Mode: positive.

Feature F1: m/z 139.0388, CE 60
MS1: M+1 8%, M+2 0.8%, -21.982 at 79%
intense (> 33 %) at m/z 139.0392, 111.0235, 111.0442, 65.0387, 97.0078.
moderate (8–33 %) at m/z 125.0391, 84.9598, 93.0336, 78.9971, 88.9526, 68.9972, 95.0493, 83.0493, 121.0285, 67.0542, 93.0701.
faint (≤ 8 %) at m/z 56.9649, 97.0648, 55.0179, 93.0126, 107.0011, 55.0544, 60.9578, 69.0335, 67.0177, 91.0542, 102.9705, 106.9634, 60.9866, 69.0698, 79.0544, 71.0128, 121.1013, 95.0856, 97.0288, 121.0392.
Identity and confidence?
Ion formula probably C7H7O3+. RT 256 s.

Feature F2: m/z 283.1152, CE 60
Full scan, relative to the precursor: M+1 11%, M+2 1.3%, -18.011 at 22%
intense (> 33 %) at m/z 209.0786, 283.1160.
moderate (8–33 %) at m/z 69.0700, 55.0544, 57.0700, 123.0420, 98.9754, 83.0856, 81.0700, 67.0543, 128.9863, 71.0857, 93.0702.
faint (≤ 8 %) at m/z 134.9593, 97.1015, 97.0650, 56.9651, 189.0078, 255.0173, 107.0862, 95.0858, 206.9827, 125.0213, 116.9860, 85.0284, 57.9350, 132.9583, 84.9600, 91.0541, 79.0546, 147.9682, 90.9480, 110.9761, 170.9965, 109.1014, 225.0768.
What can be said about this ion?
Ion C12H20NaO6+, likely [M+Na]+ of C12H20O6; structure open. Confidence 0.83. RT 256 s.
Fragment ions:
  m/z 283.1160 precursor
  m/z 209.0786 C9H14NaO4+ (loss of C3H6O2)
  m/z 125.0213 C4H6NaO3+
  m/z 123.0420 C5H8NaO2+
  m/z 109.1014 C8H13+
  m/z 107.0862 C8H11+
  m/z 97.1015 C7H13+
  m/z 97.0650 C6H9O+
  m/z 95.0858 C7H11+
  m/z 93.0702 C7H9+
  m/z 91.0541 C7H7+
  m/z 85.0284 C4H5O2+
  m/z 83.0856 C6H11+
  m/z 81.0700 C6H9+
  m/z 79.0546 C6H7+
  m/z 71.0857 C5H11+
  m/z 69.0700 C5H9+
  m/z 67.0543 C5H7+
  m/z 57.0700 C4H9+
  m/z 55.0544 C4H7+

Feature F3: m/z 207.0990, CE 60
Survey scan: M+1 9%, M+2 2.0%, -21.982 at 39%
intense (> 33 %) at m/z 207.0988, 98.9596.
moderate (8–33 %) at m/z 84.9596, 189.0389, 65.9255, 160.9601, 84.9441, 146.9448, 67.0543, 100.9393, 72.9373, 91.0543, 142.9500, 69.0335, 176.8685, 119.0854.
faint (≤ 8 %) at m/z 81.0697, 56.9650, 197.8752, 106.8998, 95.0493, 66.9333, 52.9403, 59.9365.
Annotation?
Ion formula probably C10H16NaO3+. This scan alone may not settle the call. Some main peaks are unassigned, so the spectrum may be mixed. RT 270 s.

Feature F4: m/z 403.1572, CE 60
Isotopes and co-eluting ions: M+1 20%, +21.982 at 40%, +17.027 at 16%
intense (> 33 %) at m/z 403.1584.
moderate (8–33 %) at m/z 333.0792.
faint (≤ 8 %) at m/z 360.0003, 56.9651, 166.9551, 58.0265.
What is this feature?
Ion formula probably C16H28NaO10+. RT 271 s.

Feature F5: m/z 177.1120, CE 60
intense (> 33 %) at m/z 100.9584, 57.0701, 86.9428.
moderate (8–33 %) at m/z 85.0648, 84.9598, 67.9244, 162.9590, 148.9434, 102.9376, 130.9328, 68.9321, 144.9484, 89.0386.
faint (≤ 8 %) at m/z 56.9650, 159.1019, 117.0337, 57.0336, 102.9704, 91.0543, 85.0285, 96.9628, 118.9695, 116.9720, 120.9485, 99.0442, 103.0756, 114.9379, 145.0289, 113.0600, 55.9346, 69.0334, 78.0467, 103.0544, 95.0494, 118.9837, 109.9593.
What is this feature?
Ion C8H17O4+, likely [M+H]+ of C8H16O4; structure open. Some main peaks are unassigned, so the spectrum may be mixed. The spectrum may be mixed. RT 280 s.

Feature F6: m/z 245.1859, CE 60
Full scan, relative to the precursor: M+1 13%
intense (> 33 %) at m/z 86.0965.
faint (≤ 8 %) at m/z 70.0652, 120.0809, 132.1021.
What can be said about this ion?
[M+H]+ of C12H24N2O3; a weak lead is H-Leu-Ile-OH, CCC(C)C(NC(=O)C(N)CC(C)C)C(=O)O or something close to it. Likely class: Carboxylic acids and derivatives. Confidence 0.57. RT 281 s.
Fragment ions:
  m/z 120.0809 C8H10N+
  m/z 86.0965 C5H12N+
  m/z 70.0652 C4H8N+

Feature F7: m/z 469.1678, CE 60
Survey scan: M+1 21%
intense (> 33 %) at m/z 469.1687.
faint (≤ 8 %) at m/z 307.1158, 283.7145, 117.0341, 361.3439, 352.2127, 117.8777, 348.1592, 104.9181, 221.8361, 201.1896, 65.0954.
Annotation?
Ion formula probably C20H30NaO11+. RT 281 s.

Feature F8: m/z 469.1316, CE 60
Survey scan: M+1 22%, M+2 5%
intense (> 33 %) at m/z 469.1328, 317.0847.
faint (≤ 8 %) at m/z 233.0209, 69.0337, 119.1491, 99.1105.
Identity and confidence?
Ion formula probably C19H26NaO12+. Confidence 0.89. RT 288 s.
Fragment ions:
  m/z 469.1328 precursor
  m/z 317.0847 C11H18NaO9+
  m/z 69.0337 C4H5O+
Structure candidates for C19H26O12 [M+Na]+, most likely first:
  0.10 Gaultherin, COC(=O)c1ccccc1OC1OC(COC2OCC(O)C(O)C2O)C(O)C(O)C1O
  0.07 COC(=O)c1ccc(OC2OC(CO)C(O)C(O)C2OC2OCC(O)(CO)C2O)cc1
  0.06 Bungeiside D, CC(=O)c1ccc(OC2OC(COC3OCC(O)C(O)C3O)C(O)C(O)C2O)cc1O
  0.77 not listed

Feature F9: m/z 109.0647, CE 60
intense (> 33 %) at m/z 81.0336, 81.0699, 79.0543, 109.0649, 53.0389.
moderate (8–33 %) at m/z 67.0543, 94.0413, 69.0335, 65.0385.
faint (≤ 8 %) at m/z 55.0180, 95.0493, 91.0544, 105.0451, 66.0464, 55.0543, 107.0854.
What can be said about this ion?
Ion C7H9O+, likely [M+H]+ of C7H8O; structure open. Confidence 0.86. The spectrum may be mixed. RT 290 s.
Fragment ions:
  m/z 109.0649 precursor
  m/z 95.0493 C6H7O+ (loss of CH2)
  m/z 94.0413 C6H6O+•
  m/z 91.0544 C7H7+ (loss of H2O)
  m/z 81.0699 C6H9+ (loss of CO)
  m/z 81.0336 C5H5O+ (loss of C2H4)
  m/z 79.0543 C6H7+ (loss of CH2O)
  m/z 69.0335 C4H5O+ (loss of C3H4)
  m/z 67.0543 C5H7+ (loss of C2H2O)
  m/z 65.0385 C5H5+ (loss of C2H4O)
  m/z 55.0543 C4H7+ (loss of C3H2O)
  m/z 55.0180 C3H3O+ (loss of C4H6)
  m/z 53.0389 C4H5+ (loss of C3H4O)

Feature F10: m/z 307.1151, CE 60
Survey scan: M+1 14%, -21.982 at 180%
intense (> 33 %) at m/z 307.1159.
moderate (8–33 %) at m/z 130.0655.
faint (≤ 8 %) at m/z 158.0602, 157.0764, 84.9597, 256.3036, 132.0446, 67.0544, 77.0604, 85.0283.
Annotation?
Low-mass fragments fit 157.0764 C10H9N2+, 130.0655 C9H8N+, 85.0283 C4H5O2+, 67.0544 C5H7+. Commonly read as 130.0655 (indole methylene), though other structures fit. RT 304 s.

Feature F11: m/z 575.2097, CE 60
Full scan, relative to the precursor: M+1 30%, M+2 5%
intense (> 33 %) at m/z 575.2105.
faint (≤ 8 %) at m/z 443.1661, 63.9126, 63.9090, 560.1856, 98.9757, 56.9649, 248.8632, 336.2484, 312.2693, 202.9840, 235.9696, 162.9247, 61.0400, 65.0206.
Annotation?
Ion formula probably C27H36NaO12+. RT 309 s.

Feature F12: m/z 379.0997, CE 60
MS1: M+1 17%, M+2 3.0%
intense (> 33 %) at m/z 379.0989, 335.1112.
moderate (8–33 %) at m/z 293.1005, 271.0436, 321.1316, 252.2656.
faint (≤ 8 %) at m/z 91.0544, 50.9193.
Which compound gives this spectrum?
[M+Na]+ of C16H20O9; a weak lead is O=C(O)CC(=O)OCC1OC(OCc2ccccc2)C(O)C(O)C1O or something close to it. Confidence 0.63. RT 310 s.
Fragment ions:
  m/z 379.0989 precursor
  m/z 335.1112 C15H20NaO7+ (loss of CO2)
  m/z 293.1005 C13H18NaO6+ (loss of C3H2O3)
  m/z 271.0436 C9H12NaO8+
  m/z 91.0544 C7H7+
Structure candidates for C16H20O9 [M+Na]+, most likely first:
  0.63 O=C(O)CC(=O)OCC1OC(OCc2ccccc2)C(O)C(O)C1O
  0.03 Cc1ccc(OC2OC(COC(=O)CC(=O)O)C(O)C(O)C2O)cc1 (in silico)
  0.34 not listed

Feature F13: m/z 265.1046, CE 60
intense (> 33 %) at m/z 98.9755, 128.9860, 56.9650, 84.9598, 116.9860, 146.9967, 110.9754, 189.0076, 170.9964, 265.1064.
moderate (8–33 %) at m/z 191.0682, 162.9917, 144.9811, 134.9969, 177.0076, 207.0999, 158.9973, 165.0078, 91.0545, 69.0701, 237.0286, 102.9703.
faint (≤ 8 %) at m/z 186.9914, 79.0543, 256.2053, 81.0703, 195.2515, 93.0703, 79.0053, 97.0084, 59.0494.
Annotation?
The ion is C12H18NaO5+. Another ion of the same compound would help confirm this. Some main peaks are unassigned, so the spectrum may be mixed. The spectrum may be mixed. RT 320 s.

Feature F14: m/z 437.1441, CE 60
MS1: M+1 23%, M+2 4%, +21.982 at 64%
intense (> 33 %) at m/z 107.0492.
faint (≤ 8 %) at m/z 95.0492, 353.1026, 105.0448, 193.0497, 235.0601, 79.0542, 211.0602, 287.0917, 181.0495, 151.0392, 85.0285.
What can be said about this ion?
[M+H]+ of C21H24O10; a weak lead is Nothofagin, O=C(CCc1ccc(O)cc1)c1c(O)cc(O)c(C2OC(CO)C(O)C(O)C2O)c1O or something close to it. Likely class: Linear 1,3-diarylpropanoids. Confidence 0.66. RT 339 s.
Fragment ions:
  m/z 353.1026 C20H17O6+ (loss of CH8O4)
  m/z 107.0492 C7H7O+
  m/z 95.0492 C6H7O+
Structure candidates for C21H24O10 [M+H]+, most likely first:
  0.21 Nothofagin, O=C(CCc1ccc(O)cc1)c1c(O)cc(O)c(C2OC(CO)C(O)C(O)C2O)c1O
  0.79 not listed

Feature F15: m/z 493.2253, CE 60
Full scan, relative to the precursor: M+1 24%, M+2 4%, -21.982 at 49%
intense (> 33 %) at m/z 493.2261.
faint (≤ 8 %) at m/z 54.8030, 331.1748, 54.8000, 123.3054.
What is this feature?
The ion is C20H38NaO12+. Another ion of the same compound would help confirm this. RT 343 s.

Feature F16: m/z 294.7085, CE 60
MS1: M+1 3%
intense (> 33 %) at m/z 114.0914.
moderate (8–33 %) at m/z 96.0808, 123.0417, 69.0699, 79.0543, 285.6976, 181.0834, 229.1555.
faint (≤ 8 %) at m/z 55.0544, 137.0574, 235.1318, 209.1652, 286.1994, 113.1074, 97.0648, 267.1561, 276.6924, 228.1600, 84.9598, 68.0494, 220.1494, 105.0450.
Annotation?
Low-mass fragments fit 79.0543 C6H7+, 69.0699 C5H9+, 55.0544 C4H7+. RT 355 s.

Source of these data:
Organism: Cormus domestica
Mass spectrometer: Thermo Q Exactive Orbitrap
Study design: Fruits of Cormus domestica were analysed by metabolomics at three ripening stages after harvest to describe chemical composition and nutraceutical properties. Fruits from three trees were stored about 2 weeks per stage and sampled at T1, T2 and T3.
This injection: time: T1 (harvest ripening stage 1); material: fruit; method: positive mode, data-dependent top5 MS2; extract: ethanol:water 4:1; chromatography: Reversed phase; ACQUITY UPLC BEH C18 (100 x 2.1mm,1.7um)
Study: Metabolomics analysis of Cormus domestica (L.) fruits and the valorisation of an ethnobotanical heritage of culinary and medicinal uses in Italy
